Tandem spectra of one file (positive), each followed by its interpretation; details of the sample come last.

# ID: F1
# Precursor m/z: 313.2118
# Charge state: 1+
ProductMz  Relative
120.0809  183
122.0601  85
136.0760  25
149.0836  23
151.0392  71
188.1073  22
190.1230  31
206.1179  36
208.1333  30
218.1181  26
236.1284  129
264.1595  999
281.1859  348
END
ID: Neutral losses: CH4O to 281.1859. By mass alone: 122.0601 C7H8NO+, 120.0809 C8H10N+. Commonly read as 120.0809 (phenylalanine immonium), though other structures fit. Formula candidates: C16H29N2O4+ (90% of fragment height). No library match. Eluted at 8.2 min.

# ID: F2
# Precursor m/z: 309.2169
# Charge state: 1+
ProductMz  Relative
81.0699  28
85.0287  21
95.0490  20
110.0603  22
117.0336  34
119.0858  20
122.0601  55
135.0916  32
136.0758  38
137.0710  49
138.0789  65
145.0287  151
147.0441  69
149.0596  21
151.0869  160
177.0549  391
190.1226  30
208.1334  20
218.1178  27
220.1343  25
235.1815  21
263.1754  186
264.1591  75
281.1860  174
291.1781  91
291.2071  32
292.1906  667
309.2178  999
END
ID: Neutral losses: NH3 to 292.1906, C2H4 to 281.1860, C2H7N to 264.1591, C2H6O to 263.1754. By mass alone: 151.0869 C8H11N2O+, 137.0710 C7H9N2O+, 136.0758 C8H10NO+, 122.0601 C7H8NO+. No confident formula. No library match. Eluted at 8.5 min.

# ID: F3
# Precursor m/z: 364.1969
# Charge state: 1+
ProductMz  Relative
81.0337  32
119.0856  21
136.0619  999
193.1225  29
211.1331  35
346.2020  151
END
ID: Tentative composition C17H26N5O4+. Eluted at 8.5 min.
Peak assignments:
  136.0619: C5H6N5+

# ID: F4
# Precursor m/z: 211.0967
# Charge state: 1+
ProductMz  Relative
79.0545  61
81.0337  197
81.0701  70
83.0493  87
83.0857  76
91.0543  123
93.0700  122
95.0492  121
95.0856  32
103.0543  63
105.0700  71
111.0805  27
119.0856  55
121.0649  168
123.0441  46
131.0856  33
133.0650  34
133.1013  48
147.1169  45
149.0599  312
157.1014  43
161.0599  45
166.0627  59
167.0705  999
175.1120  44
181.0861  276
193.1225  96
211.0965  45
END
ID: The ion is C11H15O4+. This scan alone may not settle the call. Eluted at 8.6 min.
Peak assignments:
  79.0545: C6H7+
  81.0337: C5H5O+
  81.0701: C6H9+
  83.0493: C5H7O+
  83.0857: C6H11+
  91.0543: C7H7+
  93.0700: C7H9+
  95.0492: C6H7O+
  103.0543: C8H7+
  105.0700: C8H9+
  119.0856: C9H11+ loss of C2H4O4
  121.0649: C8H9O+ loss of C3H6O3
  123.0441: C7H7O2+ loss of C4H8O2
  133.1013: C10H13+ loss of CH2O4
  149.0599: C9H9O2+ loss of C2H6O2
  161.0599: C10H9O2+ loss of CH6O2
  167.0705: C9H11O3+ loss of C2H4O
  181.0861: C10H13O3+ loss of CH2O
  211.0965: C11H15O4+ (precursor)

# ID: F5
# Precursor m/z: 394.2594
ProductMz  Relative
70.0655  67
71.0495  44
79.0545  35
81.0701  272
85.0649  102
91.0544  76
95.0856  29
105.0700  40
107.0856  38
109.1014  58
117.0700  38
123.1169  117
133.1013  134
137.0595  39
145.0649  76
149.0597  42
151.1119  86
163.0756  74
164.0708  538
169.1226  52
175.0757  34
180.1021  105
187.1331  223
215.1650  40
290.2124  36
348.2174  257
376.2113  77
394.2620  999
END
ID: Neutral losses: C2H6O to 348.2174. Formula candidates: C22H36NO5+ (96% of fragment height). Under C22H36NO5+: fragment formulas: 348.2174 C20H30NO4+, 290.2124 C18H28NO2+, 215.1650 C12H23O3+, 187.1331 C10H19O3+, 180.1021 C10H14NO2+, 175.0757 C11H11O2+, 169.1226 C10H17O2+, 164.0708 C9H10NO2+, 163.0756 C10H11O2+, 151.1119 C10H15O+, 149.0597 C9H9O2+, 145.0649 C10H9O+, 137.0595 C8H9O2+, 133.1013 C10H13+, 123.1169 C9H15+, 117.0700 C9H9+, 109.1014 C8H13+, 107.0856 C8H11+, 105.0700 C8H9+, 95.0856 C7H11+, 91.0544 C7H7+, 85.0649 C5H9O+, 81.0701 C6H9+, 79.0545 C6H7+, 71.0495 C4H7O+. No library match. Eluted at 8.7 min.

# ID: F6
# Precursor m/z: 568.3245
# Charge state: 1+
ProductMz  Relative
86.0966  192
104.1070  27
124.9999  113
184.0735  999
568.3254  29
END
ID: Tentatively the lipid PC 18:1;O2 (C26H50NO10P, [M+H]+). Eluted at 8.8 min.
Peak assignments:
  86.0966: C5H12N+
  124.9999: C2H6O4P+
  184.0735: C5H15NO4P+
  568.3254: C26H51NO10P+ (precursor)

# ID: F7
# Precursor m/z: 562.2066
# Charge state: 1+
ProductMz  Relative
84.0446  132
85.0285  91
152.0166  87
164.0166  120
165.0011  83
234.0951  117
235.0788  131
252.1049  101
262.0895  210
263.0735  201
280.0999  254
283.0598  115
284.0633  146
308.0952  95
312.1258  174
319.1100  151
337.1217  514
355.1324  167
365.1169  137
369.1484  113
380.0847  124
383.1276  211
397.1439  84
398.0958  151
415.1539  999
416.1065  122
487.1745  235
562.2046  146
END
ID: Neutral losses: C2H5NO2 to 487.1745. By mass alone: 85.0285 C4H5O2+, 84.0446 C4H6NO+. No confident formula. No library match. Eluted at 9.1 min.

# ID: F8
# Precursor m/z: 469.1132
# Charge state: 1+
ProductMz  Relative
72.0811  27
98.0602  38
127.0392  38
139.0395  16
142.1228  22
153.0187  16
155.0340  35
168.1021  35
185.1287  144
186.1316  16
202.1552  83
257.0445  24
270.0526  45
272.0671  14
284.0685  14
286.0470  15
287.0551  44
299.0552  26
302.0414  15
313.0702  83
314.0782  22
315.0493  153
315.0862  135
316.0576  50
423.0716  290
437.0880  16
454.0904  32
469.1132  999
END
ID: Likely formula C24H20O10 ([M+H]+, ion C24H21O10+). Eluted at 9.2 min.
Peak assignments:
  127.0392: C6H7O3+
  139.0395: C7H7O3+
  153.0187: C7H5O4+
  155.0340: C7H7O4+
  257.0445: C14H9O5+
  270.0526: C15H10O5+•
  287.0551: C15H11O6+
  299.0552: C16H11O6+
  313.0702: C17H13O6+
  315.0493: C16H11O7+
  315.0862: C17H15O6+
  316.0576: C16H12O7+•
  423.0716: C22H15O9+ loss of C2H6O
  437.0880: C23H17O9+ loss of CH4O
  454.0904: C23H18O10+•
  469.1132: C24H21O10+ (precursor)

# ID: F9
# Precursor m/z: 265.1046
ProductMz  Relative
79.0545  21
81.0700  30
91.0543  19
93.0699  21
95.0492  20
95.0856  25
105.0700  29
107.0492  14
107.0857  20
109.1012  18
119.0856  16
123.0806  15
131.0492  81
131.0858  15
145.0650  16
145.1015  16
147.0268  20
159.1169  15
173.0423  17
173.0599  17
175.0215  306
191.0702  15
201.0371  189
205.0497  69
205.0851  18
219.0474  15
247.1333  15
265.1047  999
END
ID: Tentative composition C12H18NaO5+. Another ion of the same compound would help confirm this. Eluted at 9.3 min.

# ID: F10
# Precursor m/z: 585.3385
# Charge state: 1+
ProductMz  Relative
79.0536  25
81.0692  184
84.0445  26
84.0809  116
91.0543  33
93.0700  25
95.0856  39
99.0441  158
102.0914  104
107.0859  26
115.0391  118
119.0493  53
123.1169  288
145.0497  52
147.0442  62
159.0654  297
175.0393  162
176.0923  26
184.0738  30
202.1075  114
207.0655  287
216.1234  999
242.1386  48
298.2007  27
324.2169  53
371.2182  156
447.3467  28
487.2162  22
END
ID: Tentative composition C29H49N2O10+. Eluted at 9.4 min.
Peak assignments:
  81.0692: C6H9+
  84.0809: C5H10N+
  99.0441: C5H7O2+
  102.0914: C5H12NO+
  115.0391: C5H7O3+
  119.0493: C8H7O+
  123.1169: C9H15+
  145.0497: C6H9O4+
  147.0442: C9H7O2+
  159.0654: C7H11O4+
  175.0393: C10H7O3+
  202.1075: C9H16NO4+
  207.0655: C11H11O4+
  216.1234: C10H18NO4+
  242.1386: C12H20NO4+
  324.2169: C18H30NO4+
  371.2182: C18H31N2O6+

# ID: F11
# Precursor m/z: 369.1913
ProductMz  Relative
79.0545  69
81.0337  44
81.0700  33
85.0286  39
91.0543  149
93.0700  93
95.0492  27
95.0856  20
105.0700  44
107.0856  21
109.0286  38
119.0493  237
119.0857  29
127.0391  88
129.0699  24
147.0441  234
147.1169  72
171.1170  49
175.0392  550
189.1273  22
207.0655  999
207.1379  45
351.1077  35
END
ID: Formula candidates: C19H29O7+ (97% of fragment height). Under C19H29O7+: fragment formulas: 207.1379 C13H19O2+, 207.0655 C11H11O4+, 175.0392 C10H7O3+, 171.1170 C13H15+, 147.1169 C11H15+, 147.0441 C9H7O2+, 127.0391 C6H7O3+, 119.0493 C8H7O+, 105.0700 C8H9+, 93.0700 C7H9+, 91.0543 C7H7+, 81.0337 C5H5O+, 79.0545 C6H7+. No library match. Eluted at 9.4 min.

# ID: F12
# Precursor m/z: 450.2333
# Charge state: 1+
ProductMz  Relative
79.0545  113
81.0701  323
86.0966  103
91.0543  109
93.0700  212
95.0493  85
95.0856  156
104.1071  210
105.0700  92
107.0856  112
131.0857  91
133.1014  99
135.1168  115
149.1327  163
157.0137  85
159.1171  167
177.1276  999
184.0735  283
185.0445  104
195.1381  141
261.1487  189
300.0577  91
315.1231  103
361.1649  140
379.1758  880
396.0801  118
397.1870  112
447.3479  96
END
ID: Formula candidates: C20H36NO10+ (91% of fragment height). Under C20H36NO10+: peaks explained: 397.1870 C20H29O8+, 379.1758 C20H27O7+, 361.1649 C20H25O6+, 195.1381 C12H19O2+, 185.0445 C8H9O5+, 177.1276 C12H17O+, 159.1171 C12H15+, 157.0137 C6H5O5+, 149.1327 C11H17+, 135.1168 C10H15+, 133.1014 C10H13+, 131.0857 C10H11+, 107.0856 C8H11+, 105.0700 C8H9+, 95.0856 C7H11+, 95.0493 C6H7O+, 93.0700 C7H9+, 91.0543 C7H7+, 81.0701 C6H9+, 79.0545 C6H7+. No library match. Eluted at 9.5 min.

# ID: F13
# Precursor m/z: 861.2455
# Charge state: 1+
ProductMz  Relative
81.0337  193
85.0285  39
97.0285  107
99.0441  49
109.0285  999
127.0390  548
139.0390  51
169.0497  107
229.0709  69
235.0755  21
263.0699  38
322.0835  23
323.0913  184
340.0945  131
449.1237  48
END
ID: By mass alone: 139.0390 C7H7O3+, 127.0390 C6H7O3+, 109.0285 C6H5O2+, 97.0285 C5H5O2+, 81.0337 C5H5O+. No confident formula. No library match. Eluted at 9.6 min.

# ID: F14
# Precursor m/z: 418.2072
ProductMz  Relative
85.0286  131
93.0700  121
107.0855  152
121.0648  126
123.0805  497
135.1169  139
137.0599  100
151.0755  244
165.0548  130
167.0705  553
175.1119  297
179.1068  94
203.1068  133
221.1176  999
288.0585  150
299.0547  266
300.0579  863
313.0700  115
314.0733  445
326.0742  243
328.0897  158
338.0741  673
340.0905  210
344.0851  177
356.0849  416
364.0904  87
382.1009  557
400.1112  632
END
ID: Tentative composition C19H32NO9+. Much of the strong signal is not assigned to this ion. Eluted at 9.6 min.

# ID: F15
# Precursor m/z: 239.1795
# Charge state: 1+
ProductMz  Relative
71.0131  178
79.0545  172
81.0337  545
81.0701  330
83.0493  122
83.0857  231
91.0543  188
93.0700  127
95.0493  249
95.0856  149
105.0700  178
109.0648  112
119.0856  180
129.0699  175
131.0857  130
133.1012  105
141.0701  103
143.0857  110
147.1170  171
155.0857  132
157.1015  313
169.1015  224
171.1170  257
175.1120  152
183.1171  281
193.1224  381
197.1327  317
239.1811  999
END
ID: The ion is C18H23+. Eluted at 9.7 min.
Peak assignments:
  79.0545: C6H7+
  81.0701: C6H9+
  83.0857: C6H11+
  91.0543: C7H7+
  93.0700: C7H9+
  95.0856: C7H11+
  105.0700: C8H9+
  119.0856: C9H11+
  129.0699: C10H9+
  131.0857: C10H11+
  133.1012: C10H13+
  141.0701: C11H9+ loss of C7H14
  143.0857: C11H11+ loss of C7H12
  147.1170: C11H15+ loss of C7H8
  155.0857: C12H11+ loss of C6H12
  157.1015: C12H13+ loss of C6H10
  169.1015: C13H13+ loss of C5H10
  171.1170: C13H15+ loss of C5H8
  183.1171: C14H15+ loss of C4H8
  197.1327: C15H17+ loss of C3H6
  239.1811: C18H23+ (precursor)

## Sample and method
Species named by the depositors: Solanum lycopersicum
Acquired on: Q Exactive
Extract: methanol-water (1:1)
Method: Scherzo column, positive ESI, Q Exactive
Dataset: Tomato Endophyte Positive Mode
Repository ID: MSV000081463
